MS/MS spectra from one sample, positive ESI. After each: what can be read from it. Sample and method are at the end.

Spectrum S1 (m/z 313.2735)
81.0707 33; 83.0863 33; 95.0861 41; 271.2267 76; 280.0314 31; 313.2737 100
Tentative composition C19H37O3+. RT 16.2 min. Energy setting: 25.

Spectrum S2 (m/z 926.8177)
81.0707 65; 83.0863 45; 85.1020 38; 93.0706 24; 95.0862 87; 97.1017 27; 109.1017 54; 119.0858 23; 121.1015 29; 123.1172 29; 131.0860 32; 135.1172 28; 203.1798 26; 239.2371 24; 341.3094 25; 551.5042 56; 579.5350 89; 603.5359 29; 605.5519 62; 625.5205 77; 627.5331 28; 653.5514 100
Ion formula C59H108NO6+; adduct and structure open. Class: Glycerolipids. RT 16.5 min. Energy setting: 25.
Peak assignments: 81.0707 = C6H9+ | 83.0863 = C6H11+ | 85.1020 = C6H13+ | 93.0706 = C7H9+ | 95.0862 = C7H11+ | 97.1017 = C7H13+ | 109.1017 = C8H13+ | 119.0858 = C9H11+ | 121.1015 = C9H13+ | 123.1172 = C9H15+ | 131.0860 = C10H11+ | 135.1172 = C10H15+ | 203.1798 = C15H23+ | 341.3094 = C24H39N+• | 603.5359 = C39H71O4+ | 605.5519 = C39H73O4+ | 625.5205 = C41H69O4+

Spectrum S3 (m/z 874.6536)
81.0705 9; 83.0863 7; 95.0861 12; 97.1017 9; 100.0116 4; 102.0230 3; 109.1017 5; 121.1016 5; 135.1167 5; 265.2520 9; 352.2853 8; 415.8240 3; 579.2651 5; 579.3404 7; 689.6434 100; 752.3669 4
Tentative composition C48H93NO10P+. This ion alone may not settle the call. RT 12.7 min. Energy setting: 25.

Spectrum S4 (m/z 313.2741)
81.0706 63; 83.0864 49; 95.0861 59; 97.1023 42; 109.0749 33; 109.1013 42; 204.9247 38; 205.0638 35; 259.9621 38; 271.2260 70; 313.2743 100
Ion formula C19H37O3+; adduct and structure open. RT 12.2 min. Energy setting: 25.
Chance of each structure for C19H38O4 [M+H-H2O]+: 2,4-dihydroxyheptadecyl acetate, CCCCCCCCCCCCCC(O)CC(O)COC(C)=O, p=0.11 | other, p=0.89
Peak assignments: 81.0706 = C6H9+ | 83.0864 = C6H11+ | 95.0861 = C7H11+ | 97.1023 = C7H13+ | 109.1013 = C8H13+ | 313.2743 = precursor

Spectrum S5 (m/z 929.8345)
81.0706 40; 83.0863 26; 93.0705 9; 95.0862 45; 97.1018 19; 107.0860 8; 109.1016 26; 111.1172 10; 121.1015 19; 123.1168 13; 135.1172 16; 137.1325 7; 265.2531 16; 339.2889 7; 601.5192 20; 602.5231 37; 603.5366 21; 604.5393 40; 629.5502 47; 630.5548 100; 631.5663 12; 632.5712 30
Ion formula C59H110NO6+; adduct and structure open. The selected precursor is its M+1 isotope peak. RT 16.6 min. Energy setting: 25.

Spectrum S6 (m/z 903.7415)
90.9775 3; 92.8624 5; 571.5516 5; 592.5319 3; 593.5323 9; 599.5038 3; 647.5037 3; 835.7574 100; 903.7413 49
Tentative composition C57H100NaO6+. RT 16.3 min. Energy setting: 25.
Peak assignments: 593.5323 = C41H69O2+ | 903.7413 = precursor

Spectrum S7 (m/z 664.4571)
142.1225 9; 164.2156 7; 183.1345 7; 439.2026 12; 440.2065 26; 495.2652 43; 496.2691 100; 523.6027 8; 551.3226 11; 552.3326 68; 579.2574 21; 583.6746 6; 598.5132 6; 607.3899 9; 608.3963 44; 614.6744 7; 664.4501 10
Ion formula C42H64O4P+; adduct and structure open. The selected precursor is its M+1 isotope peak. RT 12.7 min. Energy setting: 25.

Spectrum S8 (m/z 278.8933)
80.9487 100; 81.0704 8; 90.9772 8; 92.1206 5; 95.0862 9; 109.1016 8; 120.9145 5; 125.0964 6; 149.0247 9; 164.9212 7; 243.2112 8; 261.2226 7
Unassigned. The spectrum may be mixed. RT 13.3 min. Energy setting: 25.

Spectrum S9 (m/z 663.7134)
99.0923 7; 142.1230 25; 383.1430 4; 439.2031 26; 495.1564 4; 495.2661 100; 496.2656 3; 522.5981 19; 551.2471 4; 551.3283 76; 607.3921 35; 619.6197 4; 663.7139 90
By mass alone: 142.1230 C8H16NO+, 99.0923 C5H11N2+. The spectrum may be mixed. RT 12.7 min. Energy setting: 25.

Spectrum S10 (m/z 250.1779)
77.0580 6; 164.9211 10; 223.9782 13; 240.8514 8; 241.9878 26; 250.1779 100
Reads as inorganic or metal-containing ion. RT 14.2 min. Energy setting: 25.

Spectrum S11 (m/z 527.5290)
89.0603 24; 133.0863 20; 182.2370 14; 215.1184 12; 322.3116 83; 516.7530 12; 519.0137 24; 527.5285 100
By mass alone: 133.0863 C6H13O3+, 89.0603 C4H9O2+. RT 15.0 min. Energy setting: 25.

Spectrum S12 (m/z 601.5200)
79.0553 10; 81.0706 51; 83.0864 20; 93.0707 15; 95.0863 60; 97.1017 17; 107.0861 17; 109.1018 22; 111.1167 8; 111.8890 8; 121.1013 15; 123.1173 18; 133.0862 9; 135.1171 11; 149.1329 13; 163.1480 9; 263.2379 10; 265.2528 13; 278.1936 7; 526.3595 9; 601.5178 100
Formula candidates: C39H69O4+ 0.88. If right, neutral C39H68O4, [M+H]+. Under C39H69O4+: peaks explained: 263.2379 C18H31O+, 163.1480 C12H19+, 149.1329 C11H17+, 135.1171 C10H15+, 123.1173 C9H15+, 121.1013 C9H13+, 111.1167 C8H15+, 109.1018 C8H13+, 107.0861 C8H11+, 97.1017 C7H13+, 95.0863 C7H11+, 93.0707 C7H9+, 83.0864 C6H11+, 81.0706 C6H9+, 79.0553 C6H7+. RT 15.6 min. Energy setting: 25.

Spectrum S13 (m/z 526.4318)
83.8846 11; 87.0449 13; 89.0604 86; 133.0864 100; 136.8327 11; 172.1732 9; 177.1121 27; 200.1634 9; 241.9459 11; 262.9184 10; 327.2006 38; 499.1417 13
Tentative composition C27H60NO8+. This spectrum alone may not be enough to confirm it. RT 16.1 min. Energy setting: 25.
Chance of each structure for C27H56O8 [M+NH4]+: CCCCCCCCCCCCCOCCOCCOCCOCCOCCOCCOCCO, p=0.11 | CC(C)CCCCCCCCCCOCCOCCOCCOCCOCCOCCOCCO, p=0.09 | other, p=0.80
Peak assignments: 87.0449 = C4H7O2+

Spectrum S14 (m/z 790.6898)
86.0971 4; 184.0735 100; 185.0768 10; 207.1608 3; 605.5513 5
[M+H]+ of SM 40:0;O2, C45H93N2O6P. The selected precursor is its M+1 isotope peak. The spectrum may be mixed. RT 12.1 min. Energy setting: 25.

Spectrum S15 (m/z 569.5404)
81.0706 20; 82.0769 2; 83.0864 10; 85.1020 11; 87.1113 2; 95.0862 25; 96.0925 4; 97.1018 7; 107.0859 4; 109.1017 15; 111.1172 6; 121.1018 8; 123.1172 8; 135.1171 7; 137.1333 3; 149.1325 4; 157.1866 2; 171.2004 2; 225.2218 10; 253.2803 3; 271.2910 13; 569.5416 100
By mass alone: 137.1333 C10H17+, 135.1171 C10H15+, 123.1172 C9H15+, 121.1018 C9H13+, 111.1172 C8H15+, 109.1017 C8H13+, 107.0859 C8H11+, 97.1018 C7H13+, 95.0862 C7H11+, 85.1020 C6H13+, 83.0864 C6H11+, 81.0706 C6H9+. RT 16.3 min. Energy setting: 25.

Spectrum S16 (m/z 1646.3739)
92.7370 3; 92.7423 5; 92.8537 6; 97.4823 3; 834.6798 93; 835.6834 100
Tentative composition C96H186N2NaO16+. This ion alone may not settle the call. Much of the strong signal is not assigned to this ion. RT 13.1 min. Energy setting: 25.

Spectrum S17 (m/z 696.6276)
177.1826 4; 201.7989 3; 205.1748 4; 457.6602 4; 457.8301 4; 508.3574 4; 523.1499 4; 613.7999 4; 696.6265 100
Tentative composition C44H83NNaO3+. This ion alone may not settle the call. RT 13.1 min. Energy setting: 25.

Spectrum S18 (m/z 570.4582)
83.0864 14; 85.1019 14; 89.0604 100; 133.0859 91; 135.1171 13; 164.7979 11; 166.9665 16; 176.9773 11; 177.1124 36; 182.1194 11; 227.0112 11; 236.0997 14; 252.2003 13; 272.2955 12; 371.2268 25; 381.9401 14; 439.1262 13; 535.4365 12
Likely formula C29H60O9 ([M+NH4]+, ion C29H64NO9+). A better scan would help confirm this. RT 15.8 min. Energy setting: 25.
Chance of each structure for C29H60O9 [M+NH4]+: CCCCCCCCCCCC(C)OCCOCCOCCOCCOCCOCCOCCOCCO, p=0.23 | CCCCCCCCCCCCCOCCOCCOCCOCCOCCOCCOCCOCCO, p=0.13 | CCCCCCCCCCC(CC)OCCOCCOCCOCCOCCOCCOCCOCCO (in silico), p=0.03 | CCCCCCC(CCCCCC)OCCOCCOCCOCCOCCOCCOCCOCCO (in silico), p=0.03 | other, p=0.58
Peak assignments: 83.0864 = C6H11+ | 85.1019 = C6H13+ | 89.0604 = C4H9O2+ | 133.0859 = C6H13O3+ | 135.1171 = C10H15+ | 177.1124 = C8H17O4+ | 182.1194 = C10H16NO2+ | 272.2955 = C17H38NO+

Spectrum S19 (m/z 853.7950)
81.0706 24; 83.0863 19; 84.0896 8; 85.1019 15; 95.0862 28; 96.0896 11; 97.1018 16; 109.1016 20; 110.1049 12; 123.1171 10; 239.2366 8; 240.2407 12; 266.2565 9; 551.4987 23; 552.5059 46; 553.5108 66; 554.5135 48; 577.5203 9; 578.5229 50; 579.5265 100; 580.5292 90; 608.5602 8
Tentative composition C52H105N2O6+. This ion alone may not settle the call. RT 16.6 min. Energy setting: 25.
Peak assignments: 81.0706 = C6H9+ | 83.0863 = C6H11+ | 85.1019 = C6H13+ | 95.0862 = C7H11+ | 97.1018 = C7H13+ | 109.1016 = C8H13+ | 123.1171 = C9H15+ | 577.5203 = C32H69N2O6+

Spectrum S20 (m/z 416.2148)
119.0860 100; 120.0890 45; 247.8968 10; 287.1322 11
Ion formula C24H31O6+; adduct and structure open. The selected precursor is its M+1 isotope peak. RT 15.1 min. Energy setting: 25.

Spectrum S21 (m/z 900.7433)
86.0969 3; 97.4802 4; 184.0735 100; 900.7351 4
Likely formula C52H102NO8P ([M+H]+, ion C52H103NO8P+). RT 15.0 min. Energy setting: 25.
Peak assignments: 184.0735 = C5H15NO4P+

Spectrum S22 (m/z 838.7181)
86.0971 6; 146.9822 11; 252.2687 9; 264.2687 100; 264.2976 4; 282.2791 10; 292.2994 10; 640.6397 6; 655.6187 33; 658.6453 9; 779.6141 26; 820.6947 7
Ion formula C50H96NO8+; adduct and structure open. RT 13.0 min. Energy setting: 25.

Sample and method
Species: Homo sapiens
Mass spectrometer: Thermo Q Exactive Orbitrap
Run details: blank injection
Method: positive ion mode
Strain: RCC4
Extract: methanol-chloroform lipid extraction
Material: renal cancer cells
Genotype: control shRNA (shNC)
Medium: DMEM with 10% fetal bovine serum
Study: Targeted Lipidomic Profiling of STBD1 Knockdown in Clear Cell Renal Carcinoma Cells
